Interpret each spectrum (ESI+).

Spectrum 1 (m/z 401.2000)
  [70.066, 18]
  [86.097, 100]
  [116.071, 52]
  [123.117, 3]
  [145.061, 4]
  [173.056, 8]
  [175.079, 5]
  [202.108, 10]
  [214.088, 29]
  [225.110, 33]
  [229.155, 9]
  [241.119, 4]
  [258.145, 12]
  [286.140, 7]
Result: Low-mass fragments fit 173.056 C6H9N2O4+, 116.071 C5H10NO2+, 86.097 C5H12N+, 70.066 C4H8N+. Often a marker: 86.097 (leucine or isoleucine immonium), 70.066 (proline immonium); isomers are possible. Retention time: 108 s.

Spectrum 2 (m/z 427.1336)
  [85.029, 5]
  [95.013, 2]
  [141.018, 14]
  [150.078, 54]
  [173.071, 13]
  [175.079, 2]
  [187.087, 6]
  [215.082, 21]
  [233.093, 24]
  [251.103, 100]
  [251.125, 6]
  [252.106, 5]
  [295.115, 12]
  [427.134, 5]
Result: Ion formula probably C18H23N2O10+. A better scan would help confirm this. Confidence 0.65. Retention time: 111 s.
Assigned peaks: 427.134 C18H23N2O10+ (precursor); 295.115 C10H19N2O8+ (C8H4O2 lost); 251.103 C12H15N2O4+ (C6H8O6 lost); 233.093 C12H13N2O3+ (C6H10O7 lost); 215.082 C12H11N2O2+; 187.087 C11H11N2O+; 173.071 C10H9N2O+; 141.018 C6H5O4+; 85.029 C4H5O2+

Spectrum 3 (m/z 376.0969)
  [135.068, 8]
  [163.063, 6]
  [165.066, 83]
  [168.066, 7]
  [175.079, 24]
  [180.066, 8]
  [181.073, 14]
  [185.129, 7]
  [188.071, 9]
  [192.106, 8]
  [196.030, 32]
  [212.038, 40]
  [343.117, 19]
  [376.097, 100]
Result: C17H18N3O5S+; most likely C17H17N3O5S as [M+H]+. No structure assigned. Confidence 0.90. Retention time: 108 s.
Assigned peaks: 376.097 C17H18N3O5S+ (precursor); 343.117 C17H17N3O5+•; 212.038 C9H10NO3S+ (C8H8N2O2 lost); 188.071 C11H10NO2+ (C6H8N2O3S lost); 181.073 C9H11NO3+•; 180.066 C9H10NO3+ (C8H8N2O2S lost); 168.066 C8H10NO3+; 165.066 C8H9N2O2+

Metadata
Source: Homo sapiens
Acquired on: Q Exactive
Clinical group: healthy
Extract: methanol
Method: C18 positive ESI, Q Exactive
Material: urine
Project: Amerindians UrbanizationGradient
Repository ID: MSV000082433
